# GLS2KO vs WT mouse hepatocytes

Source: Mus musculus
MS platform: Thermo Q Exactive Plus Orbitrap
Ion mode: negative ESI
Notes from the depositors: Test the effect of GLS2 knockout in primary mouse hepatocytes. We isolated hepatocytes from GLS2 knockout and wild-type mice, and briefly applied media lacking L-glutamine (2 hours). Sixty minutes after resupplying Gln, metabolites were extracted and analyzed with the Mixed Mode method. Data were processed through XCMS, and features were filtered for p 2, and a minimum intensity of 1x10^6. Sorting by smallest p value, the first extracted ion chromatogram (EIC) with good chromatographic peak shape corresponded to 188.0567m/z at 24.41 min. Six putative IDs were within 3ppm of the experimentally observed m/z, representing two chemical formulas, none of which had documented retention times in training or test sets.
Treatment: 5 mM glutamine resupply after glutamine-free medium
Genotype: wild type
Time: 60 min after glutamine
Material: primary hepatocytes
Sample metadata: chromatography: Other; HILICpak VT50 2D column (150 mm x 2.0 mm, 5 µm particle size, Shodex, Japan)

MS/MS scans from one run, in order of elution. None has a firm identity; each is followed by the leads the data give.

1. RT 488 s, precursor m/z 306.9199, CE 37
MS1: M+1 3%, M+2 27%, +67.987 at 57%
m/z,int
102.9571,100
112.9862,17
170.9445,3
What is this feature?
Likely inorganic or metal-containing ion. This scan alone may not settle the call.

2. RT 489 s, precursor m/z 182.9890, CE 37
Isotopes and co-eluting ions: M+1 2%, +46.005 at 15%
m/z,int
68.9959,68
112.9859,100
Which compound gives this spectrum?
Ion formula probably C3HF6O2-.
Peaks:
  112.9859 = C2F3O2- loss of CHF3
  68.9959 = CF3- loss of C2HF3O2

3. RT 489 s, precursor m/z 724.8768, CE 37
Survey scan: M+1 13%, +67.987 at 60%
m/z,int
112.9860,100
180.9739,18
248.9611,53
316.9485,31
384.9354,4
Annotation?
Likely salt cluster ion: C11H7O18F6Na8-.

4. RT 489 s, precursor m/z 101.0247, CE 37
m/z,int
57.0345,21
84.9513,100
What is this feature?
C4H5O3-; most likely C4H6O3 as [M-H]-. No structure assigned. The spectrum may be mixed.

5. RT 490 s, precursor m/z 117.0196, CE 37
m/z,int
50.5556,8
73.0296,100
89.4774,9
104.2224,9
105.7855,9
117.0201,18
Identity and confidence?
C4H5O4-; most likely C4H6O4 as [M-H]-. No structure assigned. This scan alone may not settle the call. The spectrum may be mixed.
Chance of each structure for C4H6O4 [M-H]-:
  Succinic acid, O=C(O)CCC(=O)O, p=27%
  Methylmalonic acid, CC(C(=O)O)C(=O)O, p=3%
  something else, p=70%
Peaks:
  117.0201 = C4H5O4- precursor
  73.0296 = C3H5O2- loss of CO2

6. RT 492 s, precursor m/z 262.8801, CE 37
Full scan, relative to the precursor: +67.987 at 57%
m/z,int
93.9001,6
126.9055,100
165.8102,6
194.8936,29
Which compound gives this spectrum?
Likely inorganic or metal-containing ion.

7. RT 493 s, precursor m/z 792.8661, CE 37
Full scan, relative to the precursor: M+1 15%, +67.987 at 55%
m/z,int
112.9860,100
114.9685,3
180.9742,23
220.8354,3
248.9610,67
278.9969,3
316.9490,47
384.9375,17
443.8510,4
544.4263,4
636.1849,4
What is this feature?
Likely salt cluster ion: C12H8O20F6Na9-.

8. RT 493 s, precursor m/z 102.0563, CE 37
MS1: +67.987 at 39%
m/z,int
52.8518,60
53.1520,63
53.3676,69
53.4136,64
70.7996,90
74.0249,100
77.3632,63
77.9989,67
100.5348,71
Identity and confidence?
Composition C4H8NO2-; not identified further. May be an in-source fragment. Much of the strong signal is not assigned to this ion.

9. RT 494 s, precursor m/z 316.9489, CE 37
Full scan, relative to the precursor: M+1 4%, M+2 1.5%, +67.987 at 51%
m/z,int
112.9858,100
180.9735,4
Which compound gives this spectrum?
Likely salt cluster ion: C5H5O10Na4-.

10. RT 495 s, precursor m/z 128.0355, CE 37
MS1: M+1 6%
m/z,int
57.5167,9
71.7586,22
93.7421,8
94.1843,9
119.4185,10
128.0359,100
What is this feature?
Ion formula probably C5H6NO3-. This scan alone may not settle the call.

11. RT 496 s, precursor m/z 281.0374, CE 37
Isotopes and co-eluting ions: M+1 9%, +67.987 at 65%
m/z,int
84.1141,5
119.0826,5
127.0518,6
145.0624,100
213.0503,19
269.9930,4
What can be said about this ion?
Ranked ion formulas (unconfirmed): C8H14N2O5PS- 0.10.

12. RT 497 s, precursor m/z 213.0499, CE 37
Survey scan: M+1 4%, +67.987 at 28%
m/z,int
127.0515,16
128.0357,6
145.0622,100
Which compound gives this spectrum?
Tentatively Glutamine, NC(=O)CCC(N)C(=O)O (C5H10N2O3, [M-H+HCOONa]-). Another ion of the same compound would help confirm this.
Peaks:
  145.0622 = C5H9N2O3- loss of CHNaO2
  128.0357 = C5H6NO3- loss of CH4NNaO2
  127.0515 = C5H7N2O2- loss of CH3NaO3

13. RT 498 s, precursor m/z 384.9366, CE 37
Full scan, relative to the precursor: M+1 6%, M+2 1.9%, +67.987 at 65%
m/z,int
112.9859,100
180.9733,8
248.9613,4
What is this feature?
Likely salt cluster ion: C6O6F9Na2-.

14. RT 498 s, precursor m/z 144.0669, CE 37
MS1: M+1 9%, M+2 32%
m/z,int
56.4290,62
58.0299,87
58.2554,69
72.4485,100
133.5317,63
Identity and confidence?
Composition C6H10NO3-; not identified further. This scan alone may not settle the call. Much of the strong signal is not assigned to this ion.

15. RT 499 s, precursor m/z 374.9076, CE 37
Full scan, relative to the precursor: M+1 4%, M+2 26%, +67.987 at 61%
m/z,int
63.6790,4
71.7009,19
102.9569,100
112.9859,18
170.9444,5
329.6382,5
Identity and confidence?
Likely salt cluster ion: C5H5O10ClNa5-.
